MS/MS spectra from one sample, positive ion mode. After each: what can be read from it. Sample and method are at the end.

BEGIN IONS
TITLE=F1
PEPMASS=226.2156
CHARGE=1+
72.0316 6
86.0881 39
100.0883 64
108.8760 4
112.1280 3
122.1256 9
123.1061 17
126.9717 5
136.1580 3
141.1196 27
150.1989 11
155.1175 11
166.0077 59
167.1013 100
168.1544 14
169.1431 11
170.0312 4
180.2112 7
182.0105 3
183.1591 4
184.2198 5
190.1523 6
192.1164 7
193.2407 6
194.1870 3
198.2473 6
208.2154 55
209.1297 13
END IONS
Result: Best ion formula, uncertain: C14H28NO+. This scan alone may not settle the call. Some main peaks are unassigned, so the spectrum may be mixed. It comes off at 421 s.

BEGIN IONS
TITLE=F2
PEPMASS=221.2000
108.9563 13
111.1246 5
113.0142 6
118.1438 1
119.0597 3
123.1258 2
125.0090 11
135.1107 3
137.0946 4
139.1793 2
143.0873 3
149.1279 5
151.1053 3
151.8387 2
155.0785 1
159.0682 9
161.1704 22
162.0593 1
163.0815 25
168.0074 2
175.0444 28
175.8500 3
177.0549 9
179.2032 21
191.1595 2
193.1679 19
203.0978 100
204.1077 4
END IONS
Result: Neutral losses: C2H4 to 193.1679. It comes off at 511 s.

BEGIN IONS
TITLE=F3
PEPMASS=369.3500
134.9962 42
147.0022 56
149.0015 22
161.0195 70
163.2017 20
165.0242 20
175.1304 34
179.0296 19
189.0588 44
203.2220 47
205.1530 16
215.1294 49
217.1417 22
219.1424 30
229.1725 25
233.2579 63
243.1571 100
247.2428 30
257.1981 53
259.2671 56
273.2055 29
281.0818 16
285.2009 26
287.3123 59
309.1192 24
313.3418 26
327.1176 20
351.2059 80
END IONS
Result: Ion formula C27H45+; adduct and structure open. This scan alone may not settle the call. Some main peaks are unassigned, so the spectrum may be mixed. It comes off at 526 s.

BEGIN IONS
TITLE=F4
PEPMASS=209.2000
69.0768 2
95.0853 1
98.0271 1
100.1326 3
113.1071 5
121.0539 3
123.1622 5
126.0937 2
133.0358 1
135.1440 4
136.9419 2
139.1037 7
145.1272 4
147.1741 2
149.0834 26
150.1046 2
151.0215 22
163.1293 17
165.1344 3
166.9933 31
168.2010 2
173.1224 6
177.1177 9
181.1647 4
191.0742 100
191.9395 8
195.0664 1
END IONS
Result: Best ion formula, uncertain: C13H25N2+. This scan alone may not settle the call. Some main peaks are unassigned, so the spectrum may be mixed. It comes off at 533 s.

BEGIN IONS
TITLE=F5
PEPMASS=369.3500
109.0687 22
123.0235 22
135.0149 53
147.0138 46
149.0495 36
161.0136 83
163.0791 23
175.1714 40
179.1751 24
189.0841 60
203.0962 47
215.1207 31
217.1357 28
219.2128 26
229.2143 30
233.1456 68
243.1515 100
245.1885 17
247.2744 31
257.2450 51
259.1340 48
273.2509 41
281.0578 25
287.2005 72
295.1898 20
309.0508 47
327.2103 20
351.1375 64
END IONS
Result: Ion formula C27H45+; adduct and structure open. This scan alone may not settle the call. Some main peaks are unassigned, so the spectrum may be mixed. It comes off at 558 s.

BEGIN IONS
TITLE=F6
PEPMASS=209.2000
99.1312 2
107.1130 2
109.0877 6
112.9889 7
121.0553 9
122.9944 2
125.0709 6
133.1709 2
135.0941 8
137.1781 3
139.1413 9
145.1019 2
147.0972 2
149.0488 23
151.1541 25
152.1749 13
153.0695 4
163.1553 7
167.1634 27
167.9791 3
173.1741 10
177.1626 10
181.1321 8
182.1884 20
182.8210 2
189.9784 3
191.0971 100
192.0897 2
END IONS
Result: Best ion formula, uncertain: C13H25N2+. This scan alone may not settle the call. Some main peaks are unassigned, so the spectrum may be mixed. It comes off at 571 s.

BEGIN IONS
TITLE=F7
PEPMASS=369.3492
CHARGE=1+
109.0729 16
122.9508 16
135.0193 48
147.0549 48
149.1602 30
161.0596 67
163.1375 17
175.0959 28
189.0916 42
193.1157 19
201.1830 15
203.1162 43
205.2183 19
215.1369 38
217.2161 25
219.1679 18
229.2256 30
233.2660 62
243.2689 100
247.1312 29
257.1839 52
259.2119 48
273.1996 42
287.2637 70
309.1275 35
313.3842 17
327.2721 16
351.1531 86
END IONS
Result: Ion formula C27H45+; adduct and structure open. This scan alone may not settle the call. Some main peaks are unassigned, so the spectrum may be mixed. It comes off at 602 s.

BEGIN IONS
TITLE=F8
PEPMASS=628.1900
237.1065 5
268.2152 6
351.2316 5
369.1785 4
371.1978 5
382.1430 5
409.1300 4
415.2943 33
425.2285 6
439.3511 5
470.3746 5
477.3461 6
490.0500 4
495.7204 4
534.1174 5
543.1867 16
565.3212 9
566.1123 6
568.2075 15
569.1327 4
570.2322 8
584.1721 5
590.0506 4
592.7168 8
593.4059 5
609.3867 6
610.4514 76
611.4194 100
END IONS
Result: Likely siloxane background ion. This scan alone may not settle the call. (p = 0.82). It comes off at 607 s.

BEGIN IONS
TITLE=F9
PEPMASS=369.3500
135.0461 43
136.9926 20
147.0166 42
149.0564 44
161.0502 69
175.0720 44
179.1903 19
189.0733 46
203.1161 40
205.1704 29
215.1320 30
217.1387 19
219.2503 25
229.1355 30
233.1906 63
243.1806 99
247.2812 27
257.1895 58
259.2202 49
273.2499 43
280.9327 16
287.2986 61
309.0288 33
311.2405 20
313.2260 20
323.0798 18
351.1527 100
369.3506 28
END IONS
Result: Best ion formula, uncertain: C27H45+. This scan alone may not settle the call. Some main peaks are unassigned, so the spectrum may be mixed. It comes off at 659 s.

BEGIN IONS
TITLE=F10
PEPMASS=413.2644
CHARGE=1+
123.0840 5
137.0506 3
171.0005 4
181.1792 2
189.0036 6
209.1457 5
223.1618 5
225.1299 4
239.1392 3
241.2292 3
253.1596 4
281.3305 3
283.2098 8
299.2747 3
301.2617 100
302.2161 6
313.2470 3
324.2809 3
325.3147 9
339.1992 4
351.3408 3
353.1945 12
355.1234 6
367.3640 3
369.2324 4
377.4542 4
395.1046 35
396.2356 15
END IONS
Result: Best ion formula, uncertain: C24H38NaO4+. This scan alone may not settle the call. It comes off at 718 s.

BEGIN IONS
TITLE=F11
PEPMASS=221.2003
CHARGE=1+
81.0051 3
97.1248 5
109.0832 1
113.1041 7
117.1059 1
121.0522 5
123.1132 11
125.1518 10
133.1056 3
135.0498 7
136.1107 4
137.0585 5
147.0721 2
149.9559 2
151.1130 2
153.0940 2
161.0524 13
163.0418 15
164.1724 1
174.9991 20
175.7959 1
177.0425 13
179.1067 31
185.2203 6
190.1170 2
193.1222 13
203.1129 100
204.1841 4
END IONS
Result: Best ion formula, uncertain: C14H25N2+. This scan alone may not settle the call. Some main peaks are unassigned, so the spectrum may be mixed. It comes off at 725 s.

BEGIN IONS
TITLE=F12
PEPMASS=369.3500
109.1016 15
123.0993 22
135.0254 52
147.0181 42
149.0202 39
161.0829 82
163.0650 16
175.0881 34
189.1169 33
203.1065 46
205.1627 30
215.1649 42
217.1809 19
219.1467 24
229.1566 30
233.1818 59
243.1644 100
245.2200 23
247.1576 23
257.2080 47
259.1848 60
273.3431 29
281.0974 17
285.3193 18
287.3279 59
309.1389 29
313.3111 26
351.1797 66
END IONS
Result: Ion formula C27H45+; adduct and structure open. This scan alone may not settle the call. Some main peaks are unassigned, so the spectrum may be mixed. It comes off at 757 s.

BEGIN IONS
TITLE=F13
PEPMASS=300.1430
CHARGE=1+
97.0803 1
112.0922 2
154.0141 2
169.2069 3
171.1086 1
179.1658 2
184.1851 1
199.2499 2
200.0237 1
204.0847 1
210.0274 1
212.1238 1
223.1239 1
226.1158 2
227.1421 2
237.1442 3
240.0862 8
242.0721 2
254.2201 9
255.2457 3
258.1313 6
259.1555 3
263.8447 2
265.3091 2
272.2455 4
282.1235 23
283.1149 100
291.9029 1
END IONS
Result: Candidate ion formulas, none certain: C18H22NOS+ 0.18. It comes off at 784 s.

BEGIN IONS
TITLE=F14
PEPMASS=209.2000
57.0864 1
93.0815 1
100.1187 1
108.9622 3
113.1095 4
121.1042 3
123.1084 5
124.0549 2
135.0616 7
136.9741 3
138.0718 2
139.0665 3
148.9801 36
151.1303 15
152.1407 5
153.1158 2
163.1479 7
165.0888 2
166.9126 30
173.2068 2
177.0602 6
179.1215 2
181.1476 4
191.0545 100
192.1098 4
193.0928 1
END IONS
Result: Best ion formula, uncertain: C13H25N2+. This scan alone may not settle the call. Some main peaks are unassigned, so the spectrum may be mixed. It comes off at 796 s.

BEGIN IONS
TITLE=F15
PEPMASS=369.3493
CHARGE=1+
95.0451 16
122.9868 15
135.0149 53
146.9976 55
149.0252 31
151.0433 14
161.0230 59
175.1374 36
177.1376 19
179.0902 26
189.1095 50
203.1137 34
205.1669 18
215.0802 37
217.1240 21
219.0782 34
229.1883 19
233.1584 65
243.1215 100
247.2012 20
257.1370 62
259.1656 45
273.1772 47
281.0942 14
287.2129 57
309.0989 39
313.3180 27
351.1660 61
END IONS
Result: Ion formula C27H45+; adduct and structure open. This scan alone may not settle the call. Some main peaks are unassigned, so the spectrum may be mixed. It comes off at 815 s.

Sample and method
Instrument: LTQ Velos ETD
Method: LC-MS/MS lipidomics, positive mode
Run type: blank
Title: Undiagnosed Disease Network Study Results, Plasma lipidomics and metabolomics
